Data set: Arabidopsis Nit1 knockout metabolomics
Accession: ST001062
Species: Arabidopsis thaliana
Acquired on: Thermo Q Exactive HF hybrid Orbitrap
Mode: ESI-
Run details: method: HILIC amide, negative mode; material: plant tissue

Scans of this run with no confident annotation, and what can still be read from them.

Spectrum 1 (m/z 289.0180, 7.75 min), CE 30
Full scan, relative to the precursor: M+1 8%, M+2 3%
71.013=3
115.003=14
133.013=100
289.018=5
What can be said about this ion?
Best ion formula, uncertain: C10H9O10-. Confidence 0.56.
Fragment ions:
- m/z 115.003 C4H3O4-
- m/z 133.013 C4H5O5-
- m/z 289.018 C10H9O10- precursor
Chance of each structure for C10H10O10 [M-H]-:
- O=CCC1(O)CC(=O)OC(C(=O)O)CC(=O)OOC1=O (0.10)
- 1,4,7,10,13-pentaoxacyclopentadecane-2,5,8,11,14-pentone, O=C1COC(=O)COC(=O)COC(=O)COC(=O)CO1 (0.04)
- none of these (0.86)

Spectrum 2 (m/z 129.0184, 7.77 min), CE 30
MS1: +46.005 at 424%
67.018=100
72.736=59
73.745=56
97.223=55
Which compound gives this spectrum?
The ion is C5H5O4-. A better scan would help confirm this.

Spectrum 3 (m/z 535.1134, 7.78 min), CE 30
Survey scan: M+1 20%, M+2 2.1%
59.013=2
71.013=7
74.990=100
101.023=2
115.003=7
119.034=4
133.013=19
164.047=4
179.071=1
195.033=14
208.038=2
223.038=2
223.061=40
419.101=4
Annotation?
Small ions: 115.003 C4H3O4-, 71.013 C3H3O2-. Formula candidates: C21H27O14S-, score 0.17.

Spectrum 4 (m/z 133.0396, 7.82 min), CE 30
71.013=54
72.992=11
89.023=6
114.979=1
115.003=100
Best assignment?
Unassigned. The spectrum may be mixed.

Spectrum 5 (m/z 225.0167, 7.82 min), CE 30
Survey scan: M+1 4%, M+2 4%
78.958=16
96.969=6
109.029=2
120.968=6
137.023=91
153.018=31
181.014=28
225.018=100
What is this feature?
Precursor loses C6H10O4 to 78.958. Formula candidates: C8H5N2O6-, score 0.12.

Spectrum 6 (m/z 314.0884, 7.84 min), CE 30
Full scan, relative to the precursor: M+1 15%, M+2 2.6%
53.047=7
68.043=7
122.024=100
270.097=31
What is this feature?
The ion is C13H16NO8-. Confidence 0.92.
Fragment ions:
- m/z 122.024 C6H4NO2-
- m/z 270.097 C12H16NO6-
Chance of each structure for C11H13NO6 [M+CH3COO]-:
- ribosylnicotinic acid, O=C([O-])c1ccc[n+](C2OC(CO)C(O)C2O)c1 (0.30)
- none of these (0.70)

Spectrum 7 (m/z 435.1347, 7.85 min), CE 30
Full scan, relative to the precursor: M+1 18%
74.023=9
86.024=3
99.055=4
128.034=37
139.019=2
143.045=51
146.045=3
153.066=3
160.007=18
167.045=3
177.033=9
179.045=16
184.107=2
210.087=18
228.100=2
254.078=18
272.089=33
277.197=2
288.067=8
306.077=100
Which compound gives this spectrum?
[M-H]- of C19H24N4O6S; a weak lead is NC(CCC(=O)NC(CSCc1c[nH]c2ccccc12)C(=O)NCC(=O)O)C(=O)O or something close to it. Class: Carboxylic acids and derivatives. Confidence 0.68.
Fragment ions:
- m/z 74.023 C2H4NO2-
- m/z 99.055 C4H7N2O-
- m/z 128.034 C5H6NO3-
- m/z 143.045 C5H7N2O3-
- m/z 160.007 C5H6NO3S-
- m/z 179.045 C8H7N2O3-
- m/z 210.087 C9H12N3O3-
- m/z 288.067 C15H14NO3S-
- m/z 306.077 C15H16NO4S-
Chance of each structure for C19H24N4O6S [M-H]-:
- NC(CCC(=O)NC(CSCc1c[nH]c2ccccc12)C(=O)NCC(=O)O)C(=O)O (0.68)
- NC(CCC(=O)N(CC(=O)O)C(=O)C(N)CSCc1c[nH]c2ccccc12)C(=O)O (0.04)
- Cc1c(SCC(NC(=O)CCC(N)C(=O)O)C(=O)NCC(=O)O)[nH]c2ccccc12 (0.03)
- none of these (0.25)

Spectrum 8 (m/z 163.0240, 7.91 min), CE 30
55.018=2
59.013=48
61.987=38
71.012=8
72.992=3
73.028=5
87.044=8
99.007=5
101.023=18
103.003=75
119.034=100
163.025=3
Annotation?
Precursor loses CO2 to 119.034, C2H4O2 to 103.003. Formula candidates: C5H7O6-, score 0.78. Assuming C5H7O6-: main product ions: 119.034 C4H7O4-, 103.003 C3H3O4-, 101.023 C4H5O3-, 99.007 C4H3O3-, 73.028 C3H5O2-, 71.012 C3H3O2-, 59.013 C2H3O2-. The spectrum may be mixed.

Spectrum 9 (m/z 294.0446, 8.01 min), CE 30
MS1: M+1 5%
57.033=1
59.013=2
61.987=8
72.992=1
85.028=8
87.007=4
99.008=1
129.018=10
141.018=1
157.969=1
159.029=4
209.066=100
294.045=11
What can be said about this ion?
Formula candidates: C13H12NO5S-, score 0.88. Top candidate: [M-H]- of C13H13NO5S. Assuming C13H12NO5S-: fragments: 159.029 C6H7O5-, 129.018 C5H5O4-, 87.007 C3H3O3-, 85.028 C4H5O2-.

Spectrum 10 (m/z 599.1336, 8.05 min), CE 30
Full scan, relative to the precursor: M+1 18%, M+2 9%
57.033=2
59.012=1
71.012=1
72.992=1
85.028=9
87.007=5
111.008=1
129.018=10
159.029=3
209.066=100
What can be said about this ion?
Small ions: 85.028 C4H5O2-. Formula candidates: C36H23O9-, score 0.33.

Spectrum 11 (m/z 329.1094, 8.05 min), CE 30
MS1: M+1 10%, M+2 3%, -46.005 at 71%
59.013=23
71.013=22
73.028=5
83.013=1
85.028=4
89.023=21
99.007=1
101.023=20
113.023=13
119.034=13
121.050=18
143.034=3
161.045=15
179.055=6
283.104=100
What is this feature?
The ion is C11H21O11-. Confidence 1.00.
Fragment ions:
- m/z 59.013 C2H3O2-
- m/z 71.013 C3H3O2-
- m/z 73.028 C3H5O2-
- m/z 85.028 C4H5O2-
- m/z 89.023 C3H5O3-
- m/z 101.023 C4H5O3-
- m/z 113.023 C5H5O3-
- m/z 119.034 C4H7O4-
- m/z 121.050 C4H9O4-
- m/z 161.045 C6H9O5-
- m/z 179.055 C6H11O6-

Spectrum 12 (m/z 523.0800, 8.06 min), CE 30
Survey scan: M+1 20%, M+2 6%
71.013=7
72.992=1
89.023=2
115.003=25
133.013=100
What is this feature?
Small ions: 115.003 C4H3O4-, 71.013 C3H3O2-. Formula candidates: C15H23O20-, score 0.47; C26H20O10P-, score 0.37.

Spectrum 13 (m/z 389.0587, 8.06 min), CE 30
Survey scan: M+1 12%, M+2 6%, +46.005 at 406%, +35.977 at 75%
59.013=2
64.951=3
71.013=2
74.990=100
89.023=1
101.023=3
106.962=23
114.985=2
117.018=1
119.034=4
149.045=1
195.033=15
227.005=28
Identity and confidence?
[M-H]- of C12H22O10S2; a weak lead is OCC1OC(SSC2OC(CO)C(O)C(O)C2O)C(O)C(O)C1O or something close to it. Confidence 0.51.
Fragment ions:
- m/z 74.990 C2H3OS-
- m/z 106.962 C2H3OS2-
- m/z 195.033 C6H11O5S-
Chance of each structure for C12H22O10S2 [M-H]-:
- OCC1OC(SSC2OC(CO)C(O)C(O)C2O)C(O)C(O)C1O (0.39)
- OCC(O)C1OC(SSC2OC(C(O)CO)C(O)C2O)C(O)C1O (0.10)
- OCC1SC(OC2(O)SC(CO)C(O)C(O)C2O)C(O)C(O)C1O (0.06)
- none of these (0.45)

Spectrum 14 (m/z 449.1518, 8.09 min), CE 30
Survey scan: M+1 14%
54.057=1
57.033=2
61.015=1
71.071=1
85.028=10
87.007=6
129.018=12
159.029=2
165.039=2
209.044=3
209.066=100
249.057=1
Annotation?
Small ions: 87.007 C3H3O3-, 85.028 C4H5O2-. Formula candidates: C16H25N4O11-, score 0.47.

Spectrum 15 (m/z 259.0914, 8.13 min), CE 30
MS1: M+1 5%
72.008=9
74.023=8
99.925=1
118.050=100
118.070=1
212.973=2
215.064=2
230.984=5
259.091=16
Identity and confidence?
Small ions: 118.050 C4H8NO3-, 74.023 C2H4NO2-, 72.008 C2H2NO2-.
